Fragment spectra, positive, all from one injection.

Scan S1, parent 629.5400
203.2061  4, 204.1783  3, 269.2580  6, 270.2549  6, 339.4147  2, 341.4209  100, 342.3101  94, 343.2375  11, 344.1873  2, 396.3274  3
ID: Ion formula probably C41H71O4+. The selected precursor is its M+2 isotope peak. Observed at 17.3 min.

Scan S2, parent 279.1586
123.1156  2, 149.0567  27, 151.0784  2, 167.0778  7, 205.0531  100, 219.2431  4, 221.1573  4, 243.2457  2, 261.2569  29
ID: Ion formula probably C16H23O4+. A better scan would help confirm this. Much of the strong signal is not assigned to this ion. Observed at 17.4 min.

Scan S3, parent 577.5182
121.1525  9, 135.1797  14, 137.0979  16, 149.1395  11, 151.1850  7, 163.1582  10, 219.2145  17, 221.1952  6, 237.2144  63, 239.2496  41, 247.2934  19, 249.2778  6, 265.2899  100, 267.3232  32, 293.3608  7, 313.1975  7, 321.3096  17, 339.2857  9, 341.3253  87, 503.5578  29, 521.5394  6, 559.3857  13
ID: Ion formula probably C37H69O4+. Observed at 17.4 min.

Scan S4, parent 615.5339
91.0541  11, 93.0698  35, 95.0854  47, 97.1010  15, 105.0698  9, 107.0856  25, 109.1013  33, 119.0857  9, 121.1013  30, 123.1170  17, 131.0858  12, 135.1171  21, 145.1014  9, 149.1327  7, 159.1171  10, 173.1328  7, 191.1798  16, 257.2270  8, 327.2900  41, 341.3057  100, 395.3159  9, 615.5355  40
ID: Ion formula probably C40H71O4+. (p = 0.87). Observed at 17.7 min.
Fragment ions: 91.0541 C7H7+; 93.0698 C7H9+; 95.0854 C7H11+; 97.1010 C7H13+; 105.0698 C8H9+; 107.0856 C8H11+; 109.1013 C8H13+; 119.0857 C9H11+; 121.1013 C9H13+; 123.1170 C9H15+; 131.0858 C10H11+; 135.1171 C10H15+; 145.1014 C11H13+; 149.1327 C11H17+; 159.1171 C12H15+; 173.1328 C13H17+; 191.1798 C14H23+; 257.2270 C19H29+; 327.2900 C20H39O3+; 341.3057 C21H41O3+; 395.3159 C24H43O4+; 615.5355 precursor

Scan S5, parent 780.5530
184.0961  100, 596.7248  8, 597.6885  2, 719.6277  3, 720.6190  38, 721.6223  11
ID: C44H79NO8P+; most likely C44H78NO8P as [M+H]+. No structure assigned. A better scan would help confirm this. (p = 0.88). Observed at 17.8 min.
Fragment ions: 184.0961 C9H14NO3+

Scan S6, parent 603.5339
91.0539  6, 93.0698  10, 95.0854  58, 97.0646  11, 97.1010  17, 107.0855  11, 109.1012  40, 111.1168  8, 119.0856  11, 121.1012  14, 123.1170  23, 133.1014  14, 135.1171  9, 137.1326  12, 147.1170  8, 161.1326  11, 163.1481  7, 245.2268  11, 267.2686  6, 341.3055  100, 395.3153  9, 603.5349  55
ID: Ion formula probably C39H71O4+. Observed at 18.1 min.
Fragment ions: 91.0539 C7H7+; 93.0698 C7H9+; 95.0854 C7H11+; 97.0646 C6H9O+; 97.1010 C7H13+; 107.0855 C8H11+; 109.1012 C8H13+; 111.1168 C8H15+; 119.0856 C9H11+; 121.1012 C9H13+; 123.1170 C9H15+; 133.1014 C10H13+; 135.1171 C10H15+; 137.1326 C10H17+; 147.1170 C11H15+; 161.1326 C12H17+; 163.1481 C12H19+; 245.2268 C18H29+; 267.2686 C18H35O+; 341.3055 C21H41O3+; 395.3153 C24H43O4+; 603.5349 precursor

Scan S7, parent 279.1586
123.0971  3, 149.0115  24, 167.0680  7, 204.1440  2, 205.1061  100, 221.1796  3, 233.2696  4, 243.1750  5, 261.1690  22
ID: The ion is C16H23O4+. A better scan would help confirm this. Much of the strong signal is not assigned to this ion. Observed at 18.3 min.

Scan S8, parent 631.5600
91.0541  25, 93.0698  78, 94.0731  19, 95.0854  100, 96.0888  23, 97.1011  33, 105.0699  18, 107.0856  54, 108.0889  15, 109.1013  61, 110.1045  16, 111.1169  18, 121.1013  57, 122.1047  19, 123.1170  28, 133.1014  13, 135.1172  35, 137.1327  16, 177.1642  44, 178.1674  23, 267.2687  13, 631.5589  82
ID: Low-mass fragments fit 137.1327 C10H17+, 135.1172 C10H15+, 133.1014 C10H13+, 123.1170 C9H15+, 121.1013 C9H13+, 111.1169 C8H15+, 109.1013 C8H13+, 107.0856 C8H11+, 105.0699 C8H9+, 97.1011 C7H13+, 95.0854 C7H11+, 93.0698 C7H9+, 91.0541 C7H7+. Tentative formulas, best first: C36H75N2O6+ (77% of fragment height). Observed at 18.3 min.

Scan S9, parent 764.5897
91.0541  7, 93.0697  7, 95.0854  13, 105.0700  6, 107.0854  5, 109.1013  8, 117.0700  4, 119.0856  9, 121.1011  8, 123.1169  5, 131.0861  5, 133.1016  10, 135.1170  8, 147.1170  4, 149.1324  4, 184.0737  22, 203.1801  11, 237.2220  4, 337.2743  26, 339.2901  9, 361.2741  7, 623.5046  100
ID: Low-mass fragments fit 135.1170 C10H15+, 133.1016 C10H13+, 131.0861 C10H11+, 121.1011 C9H13+, 119.0856 C9H11+, 109.1013 C8H13+, 105.0700 C8H9+, 95.0854 C7H11+, 93.0697 C7H9+, 91.0541 C7H7+. Observed at 18.4 min.

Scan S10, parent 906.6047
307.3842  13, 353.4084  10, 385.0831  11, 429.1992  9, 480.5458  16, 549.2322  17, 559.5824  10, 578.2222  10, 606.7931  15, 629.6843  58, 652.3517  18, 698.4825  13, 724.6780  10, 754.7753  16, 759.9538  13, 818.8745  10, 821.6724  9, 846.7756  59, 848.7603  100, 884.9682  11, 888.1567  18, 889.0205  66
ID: Ion formula probably C47H89NO13P+. Much of the strong signal is not assigned to this ion. Observed at 18.6 min.

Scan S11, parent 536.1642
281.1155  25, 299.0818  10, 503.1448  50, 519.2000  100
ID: Likely siloxane background ion. A better scan would help confirm this. (p = 0.93). Observed at 18.8 min.

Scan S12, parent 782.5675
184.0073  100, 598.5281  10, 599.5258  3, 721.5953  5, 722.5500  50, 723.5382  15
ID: Likely the lipid PC 36:4 (C44H80NO8P, [M+H]+). (p = 0.75). Observed at 19.1 min.
Fragment ions: 722.5500 C42H77NO6P+ (loss of C2H4O2)

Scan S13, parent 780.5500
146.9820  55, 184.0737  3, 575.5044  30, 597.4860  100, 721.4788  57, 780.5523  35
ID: C42H80NNaO8P+; most likely C42H80NO8P as [M+Na]+. No structure assigned. (p = 0.83). Observed at 19.3 min.
Fragment ions: 146.9820 C2H5NaO4P+; 575.5044 C37H67O4+; 721.4788 C39H71NaO8P+ (loss of C3H9N); 780.5523 precursor

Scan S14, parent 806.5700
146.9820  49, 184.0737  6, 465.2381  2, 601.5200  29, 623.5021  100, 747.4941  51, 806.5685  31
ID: Likely the lipid PC 36:3 (C44H82NO8P, [M+Na]+). (p = 0.84). Observed at 19.6 min.
Fragment ions: 146.9820 C2H5NaO4P+; 601.5200 C39H69O4+; 747.4941 C41H73NaO8P+ (loss of C3H9N); 806.5685 precursor

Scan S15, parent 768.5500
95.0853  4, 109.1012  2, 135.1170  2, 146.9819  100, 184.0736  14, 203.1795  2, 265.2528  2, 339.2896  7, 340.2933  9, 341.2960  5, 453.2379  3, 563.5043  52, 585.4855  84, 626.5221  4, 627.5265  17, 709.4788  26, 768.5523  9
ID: Ion formula probably C41H80NNaO8P+. Class: Glycerophospholipids. (p = 0.74). Observed at 19.7 min.
Fragment ions: 95.0853 C7H11+; 146.9819 C2H5NaO4P+; 339.2896 C21H39O3+; 563.5043 C36H67O4+; 585.4855 C36H66NaO4+; 709.4788 C38H71NaO8P+ (loss of C3H9N); 768.5523 precursor

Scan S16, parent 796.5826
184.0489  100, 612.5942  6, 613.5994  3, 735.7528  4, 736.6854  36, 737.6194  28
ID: Ion formula probably C45H83NO8P+. A better scan would help confirm this. (p = 0.76). Observed at 19.9 min.
Fragment ions: 612.5942 C38H78NO4+

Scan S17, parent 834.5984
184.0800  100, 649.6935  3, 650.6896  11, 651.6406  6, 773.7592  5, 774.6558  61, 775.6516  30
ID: Ion formula probably C48H85NO8P+. A better scan would help confirm this. Much of the strong signal is not assigned to this ion. Observed at 20.1 min.

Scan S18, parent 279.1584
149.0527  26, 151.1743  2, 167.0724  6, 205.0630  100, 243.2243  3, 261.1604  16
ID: The ion is C16H23O4+. A better scan would help confirm this. Much of the strong signal is not assigned to this ion. Observed at 20.1 min.

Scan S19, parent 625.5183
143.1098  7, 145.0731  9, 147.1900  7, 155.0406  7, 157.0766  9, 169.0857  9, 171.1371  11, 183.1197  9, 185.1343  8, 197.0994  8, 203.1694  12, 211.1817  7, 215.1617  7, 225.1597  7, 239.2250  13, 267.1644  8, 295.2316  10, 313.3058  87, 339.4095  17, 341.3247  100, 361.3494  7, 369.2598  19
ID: The ion is C41H69O4+. A better scan would help confirm this. Much of the strong signal is not assigned to this ion. Observed at 20.2 min.

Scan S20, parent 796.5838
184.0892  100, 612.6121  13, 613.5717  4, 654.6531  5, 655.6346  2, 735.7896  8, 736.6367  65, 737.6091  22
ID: Ion formula probably C45H83NO8P+. Observed at 20.2 min.

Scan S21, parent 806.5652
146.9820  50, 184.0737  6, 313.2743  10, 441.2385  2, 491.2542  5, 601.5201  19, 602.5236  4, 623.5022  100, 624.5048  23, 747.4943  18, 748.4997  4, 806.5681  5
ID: Ion formula probably C44H82NNaO8P+. (p = 0.74). Observed at 20.3 min.
Fragment ions: 146.9820 C2H5NaO4P+; 313.2743 C19H37O3+; 491.2542 C25H41NaO6P+; 601.5201 C39H69O4+; 747.4943 C41H73NaO8P+ (loss of C3H9N); 806.5681 precursor

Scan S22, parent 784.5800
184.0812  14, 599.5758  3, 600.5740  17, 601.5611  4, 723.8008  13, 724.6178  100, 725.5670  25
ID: Ion formula probably C44H83NO8P+. A better scan would help confirm this. Much of the strong signal is not assigned to this ion. Observed at 20.6 min.

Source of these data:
Source: Homo sapiens
Mass spectrometer: LTQ Orbitrap Velos
Run details: method: lipidomics LC-MS/MS positive mode, LTQ Orbitrap Velos; time: 72 h; material: hepatocarcinoma cell line cells; extract: chloroform/methanol lipid phase (MPLEx); treatment: Ebola virus infection
Dataset: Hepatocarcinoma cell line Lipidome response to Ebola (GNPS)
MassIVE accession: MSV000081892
